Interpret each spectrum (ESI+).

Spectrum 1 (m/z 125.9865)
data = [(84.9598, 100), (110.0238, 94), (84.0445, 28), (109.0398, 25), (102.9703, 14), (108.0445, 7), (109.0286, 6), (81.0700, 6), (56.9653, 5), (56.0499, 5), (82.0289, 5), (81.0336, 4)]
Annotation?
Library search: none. No confident formula. Retention time: 28 s.

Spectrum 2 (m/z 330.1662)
data = [(116.0708, 100, "C5H10NO2+"), (157.1336, 87, "C8H17N2O+"), (86.0965, 68, "C5H12N+"), (311.1321, 40), (72.0810, 36, "C4H10N+"), (70.0654, 28, "C4H8N+"), (120.0810, 27, "C8H10N+"), (148.0607, 27, "C5H10NO4+"), (293.1213, 26), (185.1288, 20, "C9H17N2O2+"), (121.0843, 18), (166.0863, 17, "C9H12NO2+"), (265.1264, 16), (167.0897, 15)]
Which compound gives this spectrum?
[M+H]+ of C14H23N3O6; a weak lead is Asp-Val-Pro, CC(C)C(NC(=O)C(N)CC(=O)O)C(=O)N1CCCC1C(=O)O or something close to it. This scan alone may not settle the call. Estimated probability 0.62. Retention time: 29 s.
Ranked candidates for C14H23N3O6 [M+H]+: Asp-Val-Pro, CC(C)C(NC(=O)C(N)CC(=O)O)C(=O)N1CCCC1C(=O)O (0.62); none of these (0.38)

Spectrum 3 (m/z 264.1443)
data = [(149.0323, 100), (150.0776, 78), (122.0715, 71), (200.1286, 69, "C10H18NO3+ (loss of CH2O2 + H2O)"), (246.1337, 60, "C11H20NO5+ (loss of H2O)"), (120.0810, 53, "C8H10N+"), (176.0160, 48), (238.0161, 27), (228.1231, 26, "C11H18NO4+ (loss of 2 H2O)"), (144.0480, 23), (86.0965, 23, "C5H12N+"), (247.1078, 22), (218.1389, 18, "C10H20NO4+ (loss of CH2O2)"), (166.0863, 17, "C9H12NO2+ (loss of C2H10O4)")]
Which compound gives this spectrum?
Tentative composition C11H22NO6+. Estimated probability 0.80. Retention time: 30 s.

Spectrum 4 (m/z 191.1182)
data = [(160.0758, 100, "C10H10NO+ (loss of CH5N)"), (148.0759, 16, "C9H10NO+ (loss of C2H5N)"), (161.0790, 11)]
Identity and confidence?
[M+H]+ of C11H14N2O, probably N-Methylserotonin, CNCCc1c[nH]c2ccc(O)cc12. Likely class: Indoles and derivatives. Estimated probability 0.78. Retention time: 30 s.
Ranked candidates for C11H14N2O [M+H]+: N-Methylserotonin, CNCCc1c[nH]c2ccc(O)cc12 (0.78); none of these (0.22)

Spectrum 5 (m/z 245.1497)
data = [(245.1495, 100, "C11H21N2O4+ (precursor)"), (143.1181, 96, "C7H15N2O+"), (86.0965, 91, "C5H12N+"), (166.0864, 55, "C9H12NO2+ (loss of C2H9NO2)"), (212.0919, 55), (141.1025, 54, "C7H13N2O+"), (100.0757, 40, "C5H10NO+"), (87.0554, 33, "C3H7N2O+"), (118.0864, 31, "C5H12NO2+"), (187.1080, 31, "C8H15N2O3+ (loss of C3H6O)"), (229.1183, 23, "C10H17N2O4+ (loss of CH4)"), (101.0598, 20, "C5H9O2+"), (72.0811, 17, "C4H10N+"), (200.1397, 16)]
What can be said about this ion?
Ion C11H21N2O4+, likely [M+H]+ of C11H20N2O4; structure open. Estimated probability 0.84. Retention time: 31 s.
Ranked candidates for C11H20N2O4 [M+H]+: CCC(C)C(NC(=O)C(N)CC(C)=O)C(=O)O (in silico) (0.04); 2-[[2-(butanoylamino)acetyl]amino]-3-methylbutanoic acid, CCCC(=O)NCC(=O)NC(C(=O)O)C(C)C (0.03); CC(C)C(=O)NCC(=O)NC(C(=O)O)C(C)C (in silico) (0.03); none of these (0.90)

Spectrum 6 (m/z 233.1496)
data = [(74.0603, 100, "C3H8NO+"), (132.1022, 34, "C6H14NO2+"), (187.1444, 28, "C9H19N2O2+ (loss of CH2O2)"), (86.0965, 26, "C5H12N+"), (233.1496, 15, "C10H21N2O4+ (precursor)"), (56.0500, 8, "C3H6N+"), (101.0710, 6, "C4H9N2O+"), (215.1392, 6, "C10H19N2O3+ (loss of H2O)"), (143.1181, 4, "C7H15N2O+ (loss of C3H6O3)")]
Which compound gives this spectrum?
Ion C10H21N2O4+, likely [M+H]+ of C10H20N2O4; structure open. Estimated probability 0.98. Retention time: 32 s.
Ranked candidates for C10H20N2O4 [M+H]+: Threonylleucine, CC(C)CC(NC(=O)C(N)C(C)O)C(=O)O (0.30); Thr-Ile, CCC(C)C(NC(=O)C(N)C(C)O)C(=O)O (0.10); none of these (0.60)

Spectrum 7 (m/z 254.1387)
data = [(254.1386, 100, "C13H20NO4+ (precursor)"), (142.0477, 51), (84.0809, 32, "C5H10N+"), (154.0863, 29, "C8H12NO2+"), (101.0599, 24, "C5H9O2+"), (211.1054, 22), (192.0658, 19, "C10H10NO3+ (loss of C3H10O)"), (130.0865, 18, "C6H12NO2+"), (120.0810, 18, "C8H10N+"), (238.0714, 16), (236.1281, 15, "C13H18NO3+ (loss of H2O)"), (126.0552, 14, "C6H8NO2+"), (70.0653, 12, "C4H8N+"), (136.0759, 11, "C8H10NO+")]
Which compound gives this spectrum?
Tentative composition C13H20NO4+. Estimated probability 0.61. Retention time: 32 s.
Ranked candidates for C13H19NO4 [M+H]+: 9-Angeloylretronecine N-oxide, CC=C(C)C(=O)OCC1=CC[N+]2([O-])CCC(O)C12 (0.31); CC(C)=CC(=O)OC1CC[N+]2([O-])CC=C(CO)C12 (0.03); none of these (0.66)

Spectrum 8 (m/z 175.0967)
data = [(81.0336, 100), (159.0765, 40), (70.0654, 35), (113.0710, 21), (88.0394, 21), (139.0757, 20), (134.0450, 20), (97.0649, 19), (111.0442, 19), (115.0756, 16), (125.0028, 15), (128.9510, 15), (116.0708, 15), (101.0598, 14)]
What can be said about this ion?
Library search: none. No confident formula. Precursor loses 2 H2O to 139.0757, C2H4O2 to 115.0756. Fragments with one fitting formula: 159.0765 C6H11N2O3+, 116.0708 C5H10NO2+, 115.0756 C6H11O2+, 113.0710 C5H9N2O+, 101.0598 C5H9O2+, 97.0649 C6H9O+, 70.0654 C4H8N+. Possible markers: 70.0654 (proline immonium). Retention time: 33 s.

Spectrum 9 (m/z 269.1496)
data = [(269.1496, 100, "C13H21N2O4+ (precursor)"), (169.0973, 22, "C8H13N2O2+"), (153.0408, 21), (69.0450, 18, "C3H5N2+"), (101.0598, 9, "C5H9O2+"), (55.0547, 7, "C4H7+"), (155.0428, 4), (84.0809, 3, "C5H10N+"), (70.0654, 3, "C4H8N+"), (170.1008, 3), (211.1078, 2, "C10H15N2O3+ (loss of C3H6O)"), (127.0392, 2, "C6H7O3+"), (83.0492, 2, "C5H7O+"), (99.0441, 2, "C5H7O2+")]
Best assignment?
Tentative composition C13H21N2O4+. Estimated probability 0.69. Retention time: 33 s.
Ranked candidates for C13H21N2O4 [M]+: O=C(O)CCCCn1cc[n+](CCCCC(=O)O)c1 (in silico) (0.17); none of these (0.83)

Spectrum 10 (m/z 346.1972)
data = [(86.0965, 100, "C5H12N+"), (185.1651, 66, "C10H21N2O+"), (72.0810, 42, "C4H10N+"), (213.1600, 19, "C11H21N2O2+"), (201.1237, 12, "C9H17N2O3+"), (173.1286, 11, "C8H17N2O2+"), (200.1398, 11, "C9H18N3O2+"), (186.1686, 7), (87.0998, 5), (233.1132, 5, "C9H17N2O5+")]
What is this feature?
Ion C15H28N3O6+, likely [M+H]+ of C15H27N3O6; structure open. Estimated probability 0.96. Retention time: 33 s.
Ranked candidates for C15H27N3O6 [M+H]+: Val-Leu-Asp, CC(C)CC(NC(=O)C(N)C(C)C)C(=O)NC(CC(=O)O)C(=O)O (0.11); Val-Ile-Asp, CCC(C)C(NC(=O)C(N)C(C)C)C(=O)NC(CC(=O)O)C(=O)O (0.05); Leu-Val-Asp, CC(C)CC(N)C(=O)NC(C(=O)NC(CC(=O)O)C(=O)O)C(C)C (0.03); none of these (0.81)

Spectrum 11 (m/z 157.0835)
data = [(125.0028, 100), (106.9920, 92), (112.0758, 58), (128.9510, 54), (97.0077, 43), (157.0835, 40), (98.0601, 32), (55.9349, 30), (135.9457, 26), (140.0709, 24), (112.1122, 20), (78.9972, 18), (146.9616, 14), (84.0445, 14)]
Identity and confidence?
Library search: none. No confident formula. Fragments with one fitting formula: 112.0758 C6H10NO+, 98.0601 C5H8NO+, 84.0445 C4H6NO+. Retention time: 34 s.

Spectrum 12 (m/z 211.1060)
data = [(89.0597, 100, "C4H9O2+"), (195.1230, 69), (133.0862, 55, "C6H13O3+ (loss of C2H3N2Na)"), (211.1067, 52, "C8H16N2NaO3+ (precursor)"), (110.0601, 50, "C6H8NO+"), (149.0599, 34), (140.0709, 23, "C7H10NO2+ (loss of CH6NNaO)"), (105.0336, 20, "C7H5O+"), (101.0598, 20, "C5H9O2+"), (193.0976, 17), (81.0336, 15, "C5H5O+"), (55.0547, 13, "C4H7+"), (98.0213, 12, "C2H5NNaO2+"), (147.0919, 12)]
Identity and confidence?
Tentative composition C8H16N2NaO3+. May be an in-source fragment. Estimated probability 0.75. Retention time: 35 s.

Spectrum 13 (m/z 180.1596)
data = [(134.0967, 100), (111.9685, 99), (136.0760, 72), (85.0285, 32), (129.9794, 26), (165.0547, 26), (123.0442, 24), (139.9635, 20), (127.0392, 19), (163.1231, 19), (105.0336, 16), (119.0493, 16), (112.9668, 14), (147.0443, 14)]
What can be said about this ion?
Tentative composition C8H22NO3+. This ion alone may not settle the call. Much of the strong signal is not assigned to this ion. Retention time: 35 s.

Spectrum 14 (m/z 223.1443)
data = [(223.1441, 100, "C12H19N2O2+ (precursor)"), (120.0810, 94, "C8H10N+"), (200.9728, 51), (123.0918, 43, "C7H11N2+"), (101.0598, 39, "C5H9O2+"), (155.9751, 37), (177.9565, 26), (156.9826, 25), (55.0548, 25, "C4H7+"), (113.9640, 21), (165.0552, 19), (137.9649, 19), (141.9591, 18), (178.0869, 18, "C10H12NO2+ (loss of C2H7N)")]
Best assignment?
Tentative composition C12H19N2O2+. Estimated probability 0.87. Retention time: 36 s.

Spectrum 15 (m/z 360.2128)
data = [(86.0965, 100, "C5H12N+"), (185.1652, 80, "C10H21N2O+"), (72.0810, 34, "C4H10N+"), (213.1600, 32, "C11H21N2O2+"), (148.0606, 15, "C5H10NO4+"), (129.1024, 10, "C6H13N2O+"), (186.1688, 7), (87.0999, 7), (247.1287, 7, "C10H19N2O5+"), (84.0809, 6, "C5H10N+"), (261.1451, 5, "C11H21N2O5+ (loss of C5H9NO)"), (214.1638, 4)]
Which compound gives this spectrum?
[M+H]+ of C16H29N3O6; a weak lead is Ile-Val-Glu, CCC(C)C(N)C(=O)NC(C(=O)NC(CCC(=O)O)C(=O)O)C(C)C or something close to it. Estimated probability 0.51. Retention time: 36 s.
Ranked candidates for C16H29N3O6 [M+H]+: Leu-Val-Glu, CC(C)CC(N)C(=O)NC(C(=O)NC(CCC(=O)O)C(=O)O)C(C)C (0.18); Ile-Val-Glu, CCC(C)C(N)C(=O)NC(C(=O)NC(CCC(=O)O)C(=O)O)C(C)C (0.09); Val-Leu-Glu, CC(C)CC(NC(=O)C(N)C(C)C)C(=O)NC(CCC(=O)O)C(=O)O (0.04); none of these (0.69)

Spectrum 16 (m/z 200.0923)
data = [(154.0864, 100, "C8H12NO2+ (loss of CH2O2)"), (128.9510, 27), (200.0921, 24, "C9H14NO4+ (precursor)"), (126.0915, 16, "C7H12NO+ (loss of C2H2O3)"), (131.9746, 14), (155.0704, 14, "C8H11O3+ (loss of CH3NO)"), (86.0965, 13, "C5H12N+"), (182.0815, 12, "C9H12NO3+ (loss of H2O)"), (144.1022, 10, "C7H14NO2+ (loss of C2O2)"), (88.0393, 8, "C3H6NO2+"), (146.9615, 8), (158.9614, 8), (155.0897, 8), (135.9458, 8)]
What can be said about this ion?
Tentative composition C9H14NO4+. Estimated probability 0.88. Retention time: 37 s.

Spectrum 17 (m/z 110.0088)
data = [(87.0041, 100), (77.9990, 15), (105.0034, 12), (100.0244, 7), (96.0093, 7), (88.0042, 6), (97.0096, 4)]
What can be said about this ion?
Reads as magnesium adduct ion (MgC3H4NO2+). Estimated probability 0.94. Retention time: 37 s.

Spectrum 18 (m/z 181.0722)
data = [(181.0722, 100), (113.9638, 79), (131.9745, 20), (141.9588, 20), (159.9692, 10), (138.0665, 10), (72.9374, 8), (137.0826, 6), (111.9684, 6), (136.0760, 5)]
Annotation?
The ion is C7H9N4O2+. Much of the strong signal is not assigned to this ion. Retention time: 38 s.

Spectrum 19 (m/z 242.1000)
data = [(242.1000, 100, "C9H17NNaO5+ (precursor)"), (84.0445, 48, "C4H6NO+"), (86.0965, 45, "C5H12N+"), (197.1289, 44), (132.1022, 31, "C6H14NO2+"), (98.0965, 14, "C6H12N+"), (129.0661, 11), (112.0371, 9, "C3H7NNaO2+"), (224.0900, 8, "C9H15NNaO4+ (loss of H2O)"), (129.1025, 8), (84.0808, 8, "C5H10N+"), (70.0655, 8, "C4H8N+"), (153.0527, 7, "C6H10NaO3+ (loss of C3H7NO2)"), (123.0443, 7, "C7H7O2+")]
Annotation?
[M+Na]+ of C9H17NO5; best candidate, uncertain: pantothenic acid, CC(C)(CO)C(O)C(=O)NCCC(=O)O. Estimated probability 0.57. Retention time: 39 s.
Ranked candidates for C9H17NO5 [M+Na]+: pantothenic acid, CC(C)(CO)C(O)C(=O)NCCC(=O)O (0.57); none of these (0.43)

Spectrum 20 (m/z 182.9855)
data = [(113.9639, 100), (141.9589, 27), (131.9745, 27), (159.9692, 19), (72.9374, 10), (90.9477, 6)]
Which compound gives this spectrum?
Likely inorganic or metal-containing ion. Estimated probability 0.80. Retention time: 40 s.

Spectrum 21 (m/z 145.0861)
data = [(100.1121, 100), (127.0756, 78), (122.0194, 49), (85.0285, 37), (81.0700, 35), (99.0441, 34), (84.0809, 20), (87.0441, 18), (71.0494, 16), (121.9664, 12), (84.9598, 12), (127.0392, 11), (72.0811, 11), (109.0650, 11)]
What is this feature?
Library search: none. No confident formula. Precursor loses H2O to 127.0756, 2 H2O to 109.0650, C2H6O to 99.0441, CH2O2 + H2O to 81.0700. Fragments with one fitting formula: 127.0756 C7H11O2+, 99.0441 C5H7O2+, 87.0441 C4H7O2+, 85.0285 C4H5O2+, 84.0809 C5H10N+, 81.0700 C6H9+, 72.0811 C4H10N+, 71.0494 C4H7O+. Possible markers: 84.0809 (lysine or pipecolate immonium). Retention time: 41 s.

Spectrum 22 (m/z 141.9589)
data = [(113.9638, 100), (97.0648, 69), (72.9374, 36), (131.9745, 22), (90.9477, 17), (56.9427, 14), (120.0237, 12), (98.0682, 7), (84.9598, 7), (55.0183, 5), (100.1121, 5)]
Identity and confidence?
Reads as iron adduct ion (FeC3H4NO2+). Estimated probability 0.97. Retention time: 43 s.

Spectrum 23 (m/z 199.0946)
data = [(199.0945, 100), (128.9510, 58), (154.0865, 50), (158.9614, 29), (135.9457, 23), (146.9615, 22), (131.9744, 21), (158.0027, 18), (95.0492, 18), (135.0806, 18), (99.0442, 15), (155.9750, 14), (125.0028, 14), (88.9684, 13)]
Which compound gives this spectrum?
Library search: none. No confident formula. Fragments with one fitting formula: 154.0865 C8H12NO2+, 99.0442 C5H7O2+, 95.0492 C6H7O+. Retention time: 43 s.

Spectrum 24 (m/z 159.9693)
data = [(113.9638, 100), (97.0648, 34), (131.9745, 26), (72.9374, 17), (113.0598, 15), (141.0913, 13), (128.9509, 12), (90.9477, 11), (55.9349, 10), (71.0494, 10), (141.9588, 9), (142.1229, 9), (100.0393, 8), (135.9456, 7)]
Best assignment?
Likely inorganic or metal-containing ion. Estimated probability 0.80. Retention time: 43 s.

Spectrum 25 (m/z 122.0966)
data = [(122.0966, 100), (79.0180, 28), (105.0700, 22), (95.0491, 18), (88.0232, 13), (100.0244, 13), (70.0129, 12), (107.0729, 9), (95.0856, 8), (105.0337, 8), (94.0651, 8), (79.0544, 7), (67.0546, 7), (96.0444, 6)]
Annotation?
The ion is C8H12N+. This scan alone may not settle the call. Retention time: 44 s.

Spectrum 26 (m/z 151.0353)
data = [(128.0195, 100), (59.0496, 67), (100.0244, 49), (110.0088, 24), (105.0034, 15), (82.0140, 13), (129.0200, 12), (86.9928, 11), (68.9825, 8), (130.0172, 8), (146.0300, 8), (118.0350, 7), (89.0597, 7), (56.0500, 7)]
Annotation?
Reads as magnesium adduct ion (MgC5H7N2O2+). This scan alone may not settle the call. Estimated probability 0.77. Retention time: 44 s.

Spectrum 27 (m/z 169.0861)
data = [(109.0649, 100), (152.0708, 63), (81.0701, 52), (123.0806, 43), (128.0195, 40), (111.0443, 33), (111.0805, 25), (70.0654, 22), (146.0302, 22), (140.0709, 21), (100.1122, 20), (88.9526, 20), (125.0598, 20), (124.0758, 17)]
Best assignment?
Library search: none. No confident formula. Precursor loses CH2O2 to 123.0806, C2H4O2 to 109.0649. Fragments with one fitting formula: 140.0709 C7H10NO2+, 125.0598 C7H9O2+, 124.0758 C7H10NO+, 123.0806 C8H11O+, 111.0805 C7H11O+, 111.0443 C6H7O2+, 109.0649 C7H9O+, 81.0701 C6H9+. Retention time: 45 s.

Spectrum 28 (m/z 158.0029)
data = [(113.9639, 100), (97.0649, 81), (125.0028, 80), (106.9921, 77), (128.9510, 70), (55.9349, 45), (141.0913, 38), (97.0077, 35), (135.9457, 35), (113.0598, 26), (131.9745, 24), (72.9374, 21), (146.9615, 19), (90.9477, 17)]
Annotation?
Reads as iron adduct ion (FeC5H10O2+). Estimated probability 0.97. Retention time: 45 s.

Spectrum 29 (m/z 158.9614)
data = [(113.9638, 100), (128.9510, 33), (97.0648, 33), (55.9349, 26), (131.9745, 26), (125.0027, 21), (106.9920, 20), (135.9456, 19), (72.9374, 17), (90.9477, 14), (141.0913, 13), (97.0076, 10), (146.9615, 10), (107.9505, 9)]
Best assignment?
Likely inorganic or metal-containing ion. Estimated probability 0.80. Retention time: 46 s.
